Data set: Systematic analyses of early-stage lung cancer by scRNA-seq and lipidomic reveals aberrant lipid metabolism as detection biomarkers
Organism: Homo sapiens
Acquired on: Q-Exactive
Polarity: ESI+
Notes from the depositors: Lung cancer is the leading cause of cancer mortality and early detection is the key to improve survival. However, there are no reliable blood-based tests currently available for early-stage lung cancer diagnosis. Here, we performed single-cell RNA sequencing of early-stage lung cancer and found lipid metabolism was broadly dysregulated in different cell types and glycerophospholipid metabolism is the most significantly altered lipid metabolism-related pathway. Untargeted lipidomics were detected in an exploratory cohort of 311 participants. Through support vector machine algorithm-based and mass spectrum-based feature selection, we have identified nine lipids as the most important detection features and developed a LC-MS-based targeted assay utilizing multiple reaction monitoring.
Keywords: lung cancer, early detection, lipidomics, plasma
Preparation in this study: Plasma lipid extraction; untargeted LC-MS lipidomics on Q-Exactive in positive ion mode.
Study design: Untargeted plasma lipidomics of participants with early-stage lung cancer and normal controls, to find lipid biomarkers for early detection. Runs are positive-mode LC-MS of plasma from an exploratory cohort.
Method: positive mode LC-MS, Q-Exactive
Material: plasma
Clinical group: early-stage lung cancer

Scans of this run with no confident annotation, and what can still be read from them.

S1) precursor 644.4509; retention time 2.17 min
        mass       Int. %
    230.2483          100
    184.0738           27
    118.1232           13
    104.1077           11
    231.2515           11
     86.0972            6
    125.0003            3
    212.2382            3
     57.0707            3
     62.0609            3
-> Small ions: 118.1232 C6H16NO+, 104.1077 C5H14NO+, 86.0972 C5H12N+. Tentative formulas, best first: C36H63NNaO7+, score 0.12.

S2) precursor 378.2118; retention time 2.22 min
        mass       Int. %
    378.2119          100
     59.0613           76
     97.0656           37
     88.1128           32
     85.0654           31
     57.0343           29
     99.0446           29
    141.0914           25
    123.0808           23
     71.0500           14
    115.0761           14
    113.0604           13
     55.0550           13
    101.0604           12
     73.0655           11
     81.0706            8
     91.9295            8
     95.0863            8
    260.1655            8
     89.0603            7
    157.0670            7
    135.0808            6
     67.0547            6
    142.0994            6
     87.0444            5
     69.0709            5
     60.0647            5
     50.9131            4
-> Tentative composition C17H32NO8+. A better scan would help confirm this. (p = 0.89).
Assigned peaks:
55.0550: C4H7+
57.0343: C3H5O+
67.0547: C5H7+
69.0709: C5H9+
71.0500: C4H7O+
73.0655: C4H9O+
81.0706: C6H9+
85.0654: C5H9O+
87.0444: C4H7O2+
89.0603: C4H9O2+
95.0863: C7H11+
97.0656: C6H9O+
99.0446: C5H7O2+
101.0604: C5H9O2+
113.0604: C6H9O2+
115.0761: C6H11O2+
123.0808: C8H11O+
135.0808: C9H11O+
141.0914: C8H13O2+
260.1655: C16H22NO2+
378.2119: C17H32NO8+ precursor

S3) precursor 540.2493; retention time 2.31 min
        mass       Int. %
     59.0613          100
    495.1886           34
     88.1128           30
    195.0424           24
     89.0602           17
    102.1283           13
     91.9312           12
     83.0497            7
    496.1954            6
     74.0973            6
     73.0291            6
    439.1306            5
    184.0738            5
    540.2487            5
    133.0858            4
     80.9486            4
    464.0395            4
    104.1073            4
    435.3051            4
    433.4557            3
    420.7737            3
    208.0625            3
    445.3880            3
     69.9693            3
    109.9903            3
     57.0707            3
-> Small ions: 102.1283 C6H16N+, 89.0602 C4H9O2+, 88.1128 C5H14N+, 74.0973 C4H12N+, 73.0291 C3H5O2+, 59.0613 C2H7N2+. Possible markers: 89.0602 (polyethylene glycol unit).

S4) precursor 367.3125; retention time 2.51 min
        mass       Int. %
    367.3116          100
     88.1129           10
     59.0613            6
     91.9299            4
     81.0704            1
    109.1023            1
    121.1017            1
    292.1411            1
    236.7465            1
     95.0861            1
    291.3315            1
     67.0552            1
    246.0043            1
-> Small ions: 121.1017 C9H13+, 109.1023 C8H13+, 95.0861 C7H11+, 88.1129 C5H14N+, 81.0704 C6H9+, 67.0552 C5H7+, 59.0613 C2H7N2+.

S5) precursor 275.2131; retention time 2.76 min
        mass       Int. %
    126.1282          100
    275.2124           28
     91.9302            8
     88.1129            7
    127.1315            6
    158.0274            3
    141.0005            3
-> [M+H]+ of C17H26N2O, probably Ropivacaine, CCCN1CCCCC1C(=O)Nc1c(C)cccc1C. Class: Carboxylic acids and derivatives. (p = 0.77).
Assigned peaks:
88.1129: C5H14N+
126.1282: C8H16N+
275.2124: C17H27N2O+ precursor
Possible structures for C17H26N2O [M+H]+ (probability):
Ropivacaine, CCCN1CCCCC1C(=O)Nc1c(C)cccc1C: 0.77
something else: 0.23

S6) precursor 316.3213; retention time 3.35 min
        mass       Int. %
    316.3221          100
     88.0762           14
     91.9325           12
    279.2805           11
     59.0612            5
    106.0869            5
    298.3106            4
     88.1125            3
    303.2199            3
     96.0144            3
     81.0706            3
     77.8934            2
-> Ion formula C19H42NO2+; adduct and structure open.

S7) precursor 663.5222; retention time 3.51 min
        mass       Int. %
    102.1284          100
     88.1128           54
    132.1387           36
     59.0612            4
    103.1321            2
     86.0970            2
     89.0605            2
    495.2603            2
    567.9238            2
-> Small ions: 132.1387 C7H18NO+, 102.1284 C6H16N+, 88.1128 C5H14N+. Tentative formulas, best first: C39H72N2O4P+, score 0.09.

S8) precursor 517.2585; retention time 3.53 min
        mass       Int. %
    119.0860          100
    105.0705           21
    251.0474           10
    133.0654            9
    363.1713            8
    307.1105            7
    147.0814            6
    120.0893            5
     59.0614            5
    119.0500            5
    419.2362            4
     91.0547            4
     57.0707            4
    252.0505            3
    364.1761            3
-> Tentative composition C32H37O6+. This ion alone may not settle the call. (p = 0.68).
Assigned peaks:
91.0547: C7H7+
105.0705: C8H9+
119.0500: C8H7O+
119.0860: C9H11+
133.0654: C9H9O+
147.0814: C10H11O+
